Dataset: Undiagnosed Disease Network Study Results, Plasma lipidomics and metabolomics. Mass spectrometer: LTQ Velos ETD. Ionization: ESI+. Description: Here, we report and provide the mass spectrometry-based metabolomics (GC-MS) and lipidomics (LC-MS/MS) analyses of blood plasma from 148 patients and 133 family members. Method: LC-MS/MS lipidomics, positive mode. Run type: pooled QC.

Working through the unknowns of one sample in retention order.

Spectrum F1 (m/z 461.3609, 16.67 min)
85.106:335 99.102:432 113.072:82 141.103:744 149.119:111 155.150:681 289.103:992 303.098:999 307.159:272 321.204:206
Ion formula C29H49O4+; adduct and structure open. A better scan would help confirm this. Much of the strong signal is not assigned to this ion.

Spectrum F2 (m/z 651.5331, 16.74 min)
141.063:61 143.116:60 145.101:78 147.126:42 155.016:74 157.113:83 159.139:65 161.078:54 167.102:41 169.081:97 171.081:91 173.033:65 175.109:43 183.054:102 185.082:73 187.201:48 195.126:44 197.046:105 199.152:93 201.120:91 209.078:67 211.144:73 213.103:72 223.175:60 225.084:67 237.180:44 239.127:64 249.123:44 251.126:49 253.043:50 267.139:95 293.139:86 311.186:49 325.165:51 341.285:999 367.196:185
Best ion formula, uncertain: C43H71O4+. A better scan would help confirm this.

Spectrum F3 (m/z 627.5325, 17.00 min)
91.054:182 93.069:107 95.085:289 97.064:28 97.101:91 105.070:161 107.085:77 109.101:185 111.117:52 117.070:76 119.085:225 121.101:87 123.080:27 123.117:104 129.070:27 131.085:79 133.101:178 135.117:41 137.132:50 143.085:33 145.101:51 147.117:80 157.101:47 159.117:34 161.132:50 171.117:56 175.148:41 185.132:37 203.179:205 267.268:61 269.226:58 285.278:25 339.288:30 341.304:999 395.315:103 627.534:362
Best ion formula, uncertain: C41H71O4+.
Peaks: 91.054 = C7H7+; 93.069 = C7H9+; 95.085 = C7H11+; 97.101 = C7H13+; 105.070 = C8H9+; 107.085 = C8H11+; 109.101 = C8H13+; 111.117 = C8H15+; 117.070 = C9H9+; 119.085 = C9H11+; 121.101 = C9H13+; 123.117 = C9H15+; 131.085 = C10H11+; 133.101 = C10H13+; 135.117 = C10H15+; 137.132 = C10H17+; 145.101 = C11H13+; 147.117 = C11H15+; 157.101 = C12H13+; 161.132 = C12H17+; 171.117 = C13H15+; 175.148 = C13H19+; 203.179 = C15H23+; 267.268 = C18H35O+; 269.226 = C20H29+; 341.304 = C21H41O3+; 395.315 = C24H43O4+; 627.534 = C41H71O4+ precursor

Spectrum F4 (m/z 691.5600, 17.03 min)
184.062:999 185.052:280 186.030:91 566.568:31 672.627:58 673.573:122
Likely inorganic or metal-containing ion. A better scan would help confirm this. (p = 0.78)

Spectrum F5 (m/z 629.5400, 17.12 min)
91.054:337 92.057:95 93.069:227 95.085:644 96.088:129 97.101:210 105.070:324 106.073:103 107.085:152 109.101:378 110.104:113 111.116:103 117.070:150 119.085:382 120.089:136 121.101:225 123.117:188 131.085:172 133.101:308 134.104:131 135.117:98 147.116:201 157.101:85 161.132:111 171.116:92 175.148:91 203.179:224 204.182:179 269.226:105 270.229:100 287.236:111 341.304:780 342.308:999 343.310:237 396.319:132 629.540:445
By mass alone: 171.116 C13H15+, 161.132 C12H17+, 157.101 C12H13+, 147.116 C11H15+, 135.117 C10H15+, 133.101 C10H13+, 131.085 C10H11+, 123.117 C9H15+, 121.101 C9H13+, 119.085 C9H11+, 117.070 C9H9+, 111.116 C8H15+, 109.101 C8H13+, 107.085 C8H11+, 105.070 C8H9+, 97.101 C7H13+, 95.085 C7H11+, 93.069 C7H9+, 91.054 C7H7+. Often a marker: 91.054 (benzyl or tropylium); isomers are possible.

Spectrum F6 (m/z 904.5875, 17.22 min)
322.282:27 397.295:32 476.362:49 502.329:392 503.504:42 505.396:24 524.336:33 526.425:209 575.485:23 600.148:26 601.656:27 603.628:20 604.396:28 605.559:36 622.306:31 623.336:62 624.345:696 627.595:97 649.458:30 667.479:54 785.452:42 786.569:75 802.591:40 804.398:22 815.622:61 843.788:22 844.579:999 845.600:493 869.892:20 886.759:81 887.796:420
Best ion formula, uncertain: C47H87NO13P+.

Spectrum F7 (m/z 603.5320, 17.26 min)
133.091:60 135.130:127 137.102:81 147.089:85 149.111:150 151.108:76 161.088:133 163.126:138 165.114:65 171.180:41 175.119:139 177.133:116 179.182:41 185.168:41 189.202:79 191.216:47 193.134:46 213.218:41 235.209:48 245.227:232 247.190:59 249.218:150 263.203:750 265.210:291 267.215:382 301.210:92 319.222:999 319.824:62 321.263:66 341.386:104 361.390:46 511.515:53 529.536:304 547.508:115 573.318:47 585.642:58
Best ion formula, uncertain: C39H71O4+.

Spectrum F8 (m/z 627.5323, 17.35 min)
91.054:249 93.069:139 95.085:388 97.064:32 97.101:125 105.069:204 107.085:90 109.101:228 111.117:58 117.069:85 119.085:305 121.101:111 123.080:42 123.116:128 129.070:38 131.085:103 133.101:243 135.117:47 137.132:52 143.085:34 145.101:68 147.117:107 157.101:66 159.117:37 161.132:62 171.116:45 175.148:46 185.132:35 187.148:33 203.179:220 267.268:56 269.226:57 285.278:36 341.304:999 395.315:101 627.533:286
Best ion formula, uncertain: C41H71O4+.
Peaks: 91.054 = C7H7+; 93.069 = C7H9+; 95.085 = C7H11+; 97.101 = C7H13+; 105.069 = C8H9+; 107.085 = C8H11+; 109.101 = C8H13+; 111.117 = C8H15+; 117.069 = C9H9+; 119.085 = C9H11+; 121.101 = C9H13+; 123.080 = C8H11O+; 123.116 = C9H15+; 131.085 = C10H11+; 133.101 = C10H13+; 135.117 = C10H15+; 137.132 = C10H17+; 145.101 = C11H13+; 147.117 = C11H15+; 157.101 = C12H13+; 161.132 = C12H17+; 171.116 = C13H15+; 175.148 = C13H19+; 203.179 = C15H23+; 267.268 = C18H35O+; 269.226 = C20H29+; 341.304 = C21H41O3+; 395.315 = C24H43O4+; 627.533 = C41H71O4+ precursor

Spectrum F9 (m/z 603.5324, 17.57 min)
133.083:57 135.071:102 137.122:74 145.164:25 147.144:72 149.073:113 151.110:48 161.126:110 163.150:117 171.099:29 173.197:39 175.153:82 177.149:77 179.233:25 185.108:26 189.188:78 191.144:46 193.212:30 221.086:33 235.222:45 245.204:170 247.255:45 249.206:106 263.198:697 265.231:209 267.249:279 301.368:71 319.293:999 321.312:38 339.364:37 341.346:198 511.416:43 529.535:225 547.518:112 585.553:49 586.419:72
Best ion formula, uncertain: C39H71O4+.

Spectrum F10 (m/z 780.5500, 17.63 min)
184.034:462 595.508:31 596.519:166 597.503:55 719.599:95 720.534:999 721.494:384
Ion formula C44H79NO8P+; adduct and structure open. A better scan would help confirm this.

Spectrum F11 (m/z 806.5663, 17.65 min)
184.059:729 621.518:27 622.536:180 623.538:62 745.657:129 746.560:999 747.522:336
Best ion formula, uncertain: C46H81NO8P+.

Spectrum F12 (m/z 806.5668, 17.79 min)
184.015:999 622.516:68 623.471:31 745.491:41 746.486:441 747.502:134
Ion C46H81NO8P+, likely [M+H]+ of C46H80NO8P; structure open. A better scan would help confirm this. (p = 0.77).
Peaks: 184.015 = C7H7NO3P+; 746.486 = C43H71O8P+•

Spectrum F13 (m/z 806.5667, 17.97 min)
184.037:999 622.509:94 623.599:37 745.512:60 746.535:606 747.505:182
Ion C46H81NO8P+, likely [M+H]+ of C46H80NO8P; structure open. Class: Glycerophospholipids. (p = 0.78).
Peaks: 184.037 = C4H11NO5P+; 745.512 = C44H74O7P+ (C2H7NO lost)

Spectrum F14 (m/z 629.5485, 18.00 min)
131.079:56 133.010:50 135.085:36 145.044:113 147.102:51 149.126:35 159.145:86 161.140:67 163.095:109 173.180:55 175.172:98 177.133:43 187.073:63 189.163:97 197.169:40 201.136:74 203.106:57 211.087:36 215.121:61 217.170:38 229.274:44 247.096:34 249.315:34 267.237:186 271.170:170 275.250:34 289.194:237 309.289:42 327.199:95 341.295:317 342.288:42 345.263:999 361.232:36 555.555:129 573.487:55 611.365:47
Best ion formula, uncertain: C41H73O4+. A better scan would help confirm this. Much of the strong signal is not assigned to this ion.

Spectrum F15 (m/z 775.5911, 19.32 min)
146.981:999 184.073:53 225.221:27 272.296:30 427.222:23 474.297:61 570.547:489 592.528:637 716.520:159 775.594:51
Best ion formula, uncertain: C42H84N2O8P+. A better scan would help confirm this. (p = 0.78).
Peaks: 184.073 = C5H15NO4P+; 474.297 = C24H45NO6P+; 592.528 = C37H70NO4+; 716.520 = C39H75NO8P+ (C3H9N lost); 775.594 = C42H84N2O8P+ precursor

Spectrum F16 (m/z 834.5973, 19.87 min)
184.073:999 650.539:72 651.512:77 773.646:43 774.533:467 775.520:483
Ion C48H85NO8P+, likely [M+H]+ of C48H84NO8P; structure open. A better scan would help confirm this. (p = 0.75).
Peaks: 184.073 = C5H15NO4P+
